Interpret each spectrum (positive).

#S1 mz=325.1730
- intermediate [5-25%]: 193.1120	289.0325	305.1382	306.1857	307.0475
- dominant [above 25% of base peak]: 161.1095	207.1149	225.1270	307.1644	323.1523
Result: Tentative composition C16H25N2O5+. A better scan would help confirm this. RT = 160 s

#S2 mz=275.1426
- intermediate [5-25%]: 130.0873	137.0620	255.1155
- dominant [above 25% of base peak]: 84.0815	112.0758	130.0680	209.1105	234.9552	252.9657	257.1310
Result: Tentative composition C15H19N2O3+. A better scan would help confirm this. Some main peaks are unassigned, so the spectrum may be mixed. RT = 162 s

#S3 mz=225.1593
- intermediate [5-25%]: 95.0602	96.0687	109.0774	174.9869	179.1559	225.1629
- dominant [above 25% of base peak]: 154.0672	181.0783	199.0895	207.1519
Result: The ion is C12H21N2O2+. A better scan would help confirm this. Some main peaks are unassigned, so the spectrum may be mixed. RT = 162 s

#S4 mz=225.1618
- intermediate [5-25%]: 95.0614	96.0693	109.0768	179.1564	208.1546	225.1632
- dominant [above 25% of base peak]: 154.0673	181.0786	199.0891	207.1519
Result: The ion is C12H21N2O2+. A better scan would help confirm this. Some main peaks are unassigned, so the spectrum may be mixed. RT = 163 s

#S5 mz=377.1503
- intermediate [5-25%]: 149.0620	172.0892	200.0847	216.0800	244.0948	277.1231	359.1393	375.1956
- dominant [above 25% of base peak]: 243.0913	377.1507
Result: [M+H]+ of C17H20N4O6, probably Riboflavin, Cc1cc2nc3c(=O)[nH]c(=O)nc-3n(CC(O)C(O)C(O)CO)c2cc1C. RT = 165 s.
Assigned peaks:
  216.0800 C16H10N+
  359.1393 C17H19N4O5+
Candidates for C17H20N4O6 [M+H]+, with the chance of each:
  Riboflavin, Cc1cc2nc3c(=O)[nH]c(=O)nc-3n(CC(O)C(O)C(O)CO)c2cc1C (70%)
  Cc1cc2nc(-c3nnco3)c(=O)n(CC(O)C(O)C(O)CO)c2cc1C (6%)
  Cc1cc2nc3[nH]c(=O)n(CC(O)C(O)C(O)CO)c(=O)c3nc2cc1C (5%)
  other (19%)

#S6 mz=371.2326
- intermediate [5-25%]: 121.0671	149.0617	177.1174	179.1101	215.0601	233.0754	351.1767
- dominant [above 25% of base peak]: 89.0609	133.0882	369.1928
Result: Tentative composition C16H35O9+. A better scan would help confirm this. Some main peaks are unassigned, so the spectrum may be mixed. RT = 168 s

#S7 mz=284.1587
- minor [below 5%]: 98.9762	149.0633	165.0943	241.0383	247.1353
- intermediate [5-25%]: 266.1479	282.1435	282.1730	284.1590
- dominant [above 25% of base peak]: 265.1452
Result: Tentative formulas, best first: C13H22N3O4+ (score 0.20, explains 52%). RT = 171 s

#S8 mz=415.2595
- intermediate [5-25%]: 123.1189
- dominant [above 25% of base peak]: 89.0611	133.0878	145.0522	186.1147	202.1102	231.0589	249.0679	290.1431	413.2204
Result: Fragments with one fitting formula: 89.0611 C4H9O2+. Possible markers: 89.0611 (polyethylene glycol unit). RT = 178 s

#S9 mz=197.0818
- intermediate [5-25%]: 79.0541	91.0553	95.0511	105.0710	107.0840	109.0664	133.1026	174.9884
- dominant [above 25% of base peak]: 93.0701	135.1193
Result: Tentative composition C10H13O4+. RT = 178 s

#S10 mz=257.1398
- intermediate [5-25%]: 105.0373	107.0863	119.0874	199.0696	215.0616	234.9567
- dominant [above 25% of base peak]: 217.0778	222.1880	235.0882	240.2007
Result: Fragments with one fitting formula: 107.0863 C8H11+. RT = 181 s

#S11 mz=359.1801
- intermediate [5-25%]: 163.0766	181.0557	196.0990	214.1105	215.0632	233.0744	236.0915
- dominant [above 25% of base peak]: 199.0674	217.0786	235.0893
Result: Tentative formulas, best first: C20H27N2O2S+ (score 0.26, explains 86%). RT = 183 s

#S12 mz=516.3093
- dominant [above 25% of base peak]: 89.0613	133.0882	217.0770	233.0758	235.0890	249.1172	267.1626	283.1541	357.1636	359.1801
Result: Fragments with one fitting formula: 89.0613 C4H9O2+. Possible markers: 89.0613 (polyethylene glycol unit). Tentative formulas, best first: C25H46N3O6S+ (score 0.17, explains 92%). RT = 185 s

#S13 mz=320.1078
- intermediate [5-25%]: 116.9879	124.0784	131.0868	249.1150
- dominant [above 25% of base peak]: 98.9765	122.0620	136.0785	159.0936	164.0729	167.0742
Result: Tentative formulas, best first: C15H18N3O3S+ (score 0.34, explains 83%). RT = 187 s

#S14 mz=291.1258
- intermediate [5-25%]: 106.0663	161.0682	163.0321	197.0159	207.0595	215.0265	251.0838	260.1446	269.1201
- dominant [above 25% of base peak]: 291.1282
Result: Unassigned. RT = 188 s

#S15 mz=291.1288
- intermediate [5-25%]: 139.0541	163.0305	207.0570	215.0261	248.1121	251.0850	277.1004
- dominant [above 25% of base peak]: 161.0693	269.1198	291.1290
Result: Tentative composition C13H20N2NaO4+. Another ion of the same compound would help confirm this. RT = 189 s

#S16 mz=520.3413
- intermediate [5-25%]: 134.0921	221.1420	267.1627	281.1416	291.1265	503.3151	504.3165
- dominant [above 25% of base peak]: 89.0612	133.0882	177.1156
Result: Mass differences fit NH3 to 503.3151. Fragments with one fitting formula: 89.0612 C4H9O2+. Possible markers: 89.0612 (polyethylene glycol unit). Tentative formulas, best first: C26H51NO7P+ (score 0.35, explains 95%); C28H46N3O6+ (score 0.13, explains 93%). RT = 190 s

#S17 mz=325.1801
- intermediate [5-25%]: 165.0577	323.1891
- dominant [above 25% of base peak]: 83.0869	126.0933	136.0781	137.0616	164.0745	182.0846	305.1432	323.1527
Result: Fragments with one fitting formula: 126.0933 C7H12NO+, 83.0869 C6H11+. RT = 193 s

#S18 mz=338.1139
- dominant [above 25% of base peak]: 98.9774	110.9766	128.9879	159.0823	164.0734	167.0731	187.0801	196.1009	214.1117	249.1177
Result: No confident match or formula. RT = 194 s

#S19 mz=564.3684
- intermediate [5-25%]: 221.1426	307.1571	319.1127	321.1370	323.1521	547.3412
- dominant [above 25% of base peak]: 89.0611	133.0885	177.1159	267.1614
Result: Mass differences fit NH3 to 547.3412. Fragments with one fitting formula: 89.0611 C4H9O2+. Possible markers: 89.0611 (polyethylene glycol unit). RT = 198 s

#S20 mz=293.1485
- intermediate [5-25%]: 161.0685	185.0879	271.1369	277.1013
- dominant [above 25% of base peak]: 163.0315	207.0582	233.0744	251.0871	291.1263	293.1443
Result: Tentative composition C13H22N2NaO4+. A better scan would help confirm this. Some main peaks are unassigned, so the spectrum may be mixed. RT = 199 s

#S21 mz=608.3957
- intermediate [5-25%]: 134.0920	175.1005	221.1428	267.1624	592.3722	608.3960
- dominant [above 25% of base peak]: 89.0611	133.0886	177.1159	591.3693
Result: Mass differences fit NH3 to 591.3693. Fragments with one fitting formula: 89.0611 C4H9O2+. Possible markers: 89.0611 (polyethylene glycol unit). RT = 202 s

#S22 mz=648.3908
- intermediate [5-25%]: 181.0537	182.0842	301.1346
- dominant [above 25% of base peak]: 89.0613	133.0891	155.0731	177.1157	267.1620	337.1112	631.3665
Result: Mass differences fit NH3 to 631.3665. Fragments with one fitting formula: 89.0613 C4H9O2+. Possible markers: 89.0613 (polyethylene glycol unit). RT = 202 s

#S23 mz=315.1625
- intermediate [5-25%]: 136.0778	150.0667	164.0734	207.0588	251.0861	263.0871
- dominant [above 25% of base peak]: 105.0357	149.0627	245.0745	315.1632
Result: Tentative composition C19H23O4+. A better scan would help confirm this. Some main peaks are unassigned, so the spectrum may be mixed. RT = 203 s

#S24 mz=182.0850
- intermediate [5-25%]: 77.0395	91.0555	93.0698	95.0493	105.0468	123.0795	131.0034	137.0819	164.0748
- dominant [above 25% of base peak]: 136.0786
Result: Mass differences fit CH2O2 to 136.0786. Tentative formulas, best first: C6H16NO3S+ (score 0.59, explains 45%). If right, neutral C6H15NO3S, [M+H]+. Under C6H16NO3S+: fragment formulas: 164.0748 C6H14NO2S+, 136.0786 C5H14NOS+, 95.0493 C6H7O+, 77.0395 C6H5+. RT = 205 s

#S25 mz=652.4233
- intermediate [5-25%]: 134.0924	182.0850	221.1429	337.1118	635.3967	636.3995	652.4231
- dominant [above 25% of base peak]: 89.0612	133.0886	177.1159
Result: Tentative composition C32H62NO12+. The call may need more than this one scan. RT = 206 s.
Assigned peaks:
  89.0612 C4H9O2+
  337.1118 C13H21O10+
  635.3967 C32H59O12+
  652.4231 precursor

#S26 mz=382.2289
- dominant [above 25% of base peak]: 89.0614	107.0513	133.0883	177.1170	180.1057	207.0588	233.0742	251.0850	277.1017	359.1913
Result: Fragments with one fitting formula: 89.0614 C4H9O2+. Possible markers: 89.0614 (polyethylene glycol unit). RT = 213 s

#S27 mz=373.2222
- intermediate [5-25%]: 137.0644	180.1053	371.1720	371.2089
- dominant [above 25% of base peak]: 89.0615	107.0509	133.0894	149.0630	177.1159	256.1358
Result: The ion is C19H33O7+. A better scan would help confirm this. Some main peaks are unassigned, so the spectrum may be mixed. RT = 215 s

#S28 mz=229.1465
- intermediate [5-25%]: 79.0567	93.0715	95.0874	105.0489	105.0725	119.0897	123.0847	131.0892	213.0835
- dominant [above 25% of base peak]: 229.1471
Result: Fragments with one fitting formula: 95.0874 C7H11+, 93.0715 C7H9+. RT = 216 s

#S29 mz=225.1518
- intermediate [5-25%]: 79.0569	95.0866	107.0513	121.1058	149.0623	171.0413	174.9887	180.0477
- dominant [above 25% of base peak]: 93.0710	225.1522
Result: Fragments with one fitting formula: 95.0866 C7H11+, 93.0710 C7H9+. RT = 218 s

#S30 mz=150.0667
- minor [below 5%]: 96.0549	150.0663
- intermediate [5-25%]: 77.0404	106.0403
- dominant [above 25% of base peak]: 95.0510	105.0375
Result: Ion C7H8N3O+, likely [M+H]+ of C7H7N3O; structure open. Some main peaks are unassigned, so the spectrum may be mixed. RT = 221 s

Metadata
Organism or sample type: Homo sapiens
Instrument: impact
Sample: material: Stool; method: C18 RP-UHPLC, positive mode, Bruker Maxis Impact
Data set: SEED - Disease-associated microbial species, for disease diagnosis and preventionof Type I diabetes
Tags: SEED Grants, GNPS, Metabolomics, Type 1 Diabetes
